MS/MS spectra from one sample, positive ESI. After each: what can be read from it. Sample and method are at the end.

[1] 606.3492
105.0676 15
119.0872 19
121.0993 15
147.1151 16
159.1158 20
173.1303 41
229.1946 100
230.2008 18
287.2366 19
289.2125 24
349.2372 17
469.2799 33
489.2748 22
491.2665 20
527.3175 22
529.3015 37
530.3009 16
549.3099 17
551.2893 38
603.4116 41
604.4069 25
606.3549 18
The ion is C29H52NO12+. This scan alone may not settle the call. RT = 359 s

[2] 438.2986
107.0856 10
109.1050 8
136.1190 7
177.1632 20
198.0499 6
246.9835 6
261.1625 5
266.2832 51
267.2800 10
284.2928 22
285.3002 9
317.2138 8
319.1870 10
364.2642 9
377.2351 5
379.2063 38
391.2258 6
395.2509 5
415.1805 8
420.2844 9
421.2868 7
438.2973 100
The ion is C21H45NO6P+. This scan alone may not settle the call. RT = 359 s

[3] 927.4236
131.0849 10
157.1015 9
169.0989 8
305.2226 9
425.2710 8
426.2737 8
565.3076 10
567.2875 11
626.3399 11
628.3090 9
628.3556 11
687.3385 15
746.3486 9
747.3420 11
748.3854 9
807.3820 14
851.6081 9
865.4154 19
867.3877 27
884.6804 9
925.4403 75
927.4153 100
Small ions: 157.1015 C12H13+, 131.0849 C10H11+. No confident formula. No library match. RT = 360 s

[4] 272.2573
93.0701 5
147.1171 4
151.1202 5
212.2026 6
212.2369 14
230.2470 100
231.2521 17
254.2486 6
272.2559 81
[M+H]+ of C16H33NO2; a weak lead is N-dodecyl-N-(2-hydroxyethyl)acetamide, CCCCCCCCCCCCN(CCO)C(C)=O or something close to it. Likely class: Carboxylic acids and derivatives. RT = 360 s.
Ranked candidates for C16H33NO2 [M+H]+: N-dodecyl-N-(2-hydroxyethyl)acetamide, CCCCCCCCCCCCN(CCO)C(C)=O: 68% | something else: 32%
Annotated peaks: 272.2559 C16H34NO2+ precursor | 254.2486 C16H32NO+ (H2O lost) | 230.2470 C14H32NO+ (C2H2O lost) | 212.2369 C14H30N+ (C2H4O2 lost) | 147.1171 C11H15+ | 93.0701 C7H9+

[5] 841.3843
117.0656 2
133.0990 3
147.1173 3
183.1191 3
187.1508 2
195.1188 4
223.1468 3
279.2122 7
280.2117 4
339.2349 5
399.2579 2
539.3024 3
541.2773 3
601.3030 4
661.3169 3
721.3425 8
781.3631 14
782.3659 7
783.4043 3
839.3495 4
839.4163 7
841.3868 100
Ion formula probably C41H54N8NaO10+. This scan alone may not settle the call. RT = 360 s.
Annotated peaks: 841.3868 C41H54N8NaO10+ precursor | 782.3659 C39H51N8NaO8+• | 781.3631 C39H50N8NaO8+ (C2H4O2 lost) | 279.2122 C10H27N6O3+ | 223.1468 C17H19+ | 147.1173 C11H15+ | 117.0656 C4H9N2O2+

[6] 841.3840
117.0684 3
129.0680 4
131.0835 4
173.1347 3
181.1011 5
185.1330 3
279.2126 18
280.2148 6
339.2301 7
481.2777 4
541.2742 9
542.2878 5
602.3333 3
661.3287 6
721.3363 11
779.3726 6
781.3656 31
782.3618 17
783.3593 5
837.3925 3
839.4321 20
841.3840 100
Ion formula probably C41H54N8NaO10+. This scan alone may not settle the call. RT = 359 s.
Annotated peaks: 841.3840 C41H54N8NaO10+ precursor | 782.3618 C40H51N6NaO9+• | 279.2126 C10H27N6O3+ | 185.1330 C14H17+ | 181.1011 C14H13+

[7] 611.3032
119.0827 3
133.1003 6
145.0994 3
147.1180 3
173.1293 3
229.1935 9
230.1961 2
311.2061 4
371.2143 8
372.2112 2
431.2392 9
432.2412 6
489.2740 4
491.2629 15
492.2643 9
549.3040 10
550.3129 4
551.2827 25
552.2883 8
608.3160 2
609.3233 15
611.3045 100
Ion formula probably C29H48NaO12+. This scan alone may not settle the call. RT = 358 s.
Annotated peaks: 611.3045 C29H48NaO12+ precursor | 550.3129 C28H47NaO9+• | 549.3040 C28H46NaO9+ (CH2O3 lost) | 431.2392 C23H36NaO6+ | 311.2061 C14H31O7+ | 133.1003 C10H13+

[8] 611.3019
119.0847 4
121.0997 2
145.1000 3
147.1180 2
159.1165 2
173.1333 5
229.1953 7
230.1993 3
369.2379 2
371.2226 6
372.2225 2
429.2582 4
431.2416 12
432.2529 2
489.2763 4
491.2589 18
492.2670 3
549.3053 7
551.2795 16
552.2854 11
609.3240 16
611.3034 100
Ion formula probably C29H48NaO12+. This scan alone may not settle the call. RT = 359 s.
Annotated peaks: 611.3034 C29H48NaO12+ precursor | 551.2795 C27H44NaO10+ (C2H4O2 lost) | 549.3053 C28H46NaO9+ (CH2O3 lost) | 492.2670 C25H41NaO8+• | 491.2589 C25H40NaO8+ | 431.2416 C23H36NaO6+ | 429.2582 C24H38NaO5+ | 369.2379 C22H34NaO3+ | 229.1953 C17H25+ | 159.1165 C12H15+ | 145.1000 C11H13+ | 119.0847 C9H11+

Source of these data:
Organism or sample type: Homo sapiens
Instrument: maXis
Study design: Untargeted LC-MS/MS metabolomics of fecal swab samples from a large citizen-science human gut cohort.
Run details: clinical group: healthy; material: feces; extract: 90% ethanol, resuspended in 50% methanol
Dataset: AmericanGut3K dataset
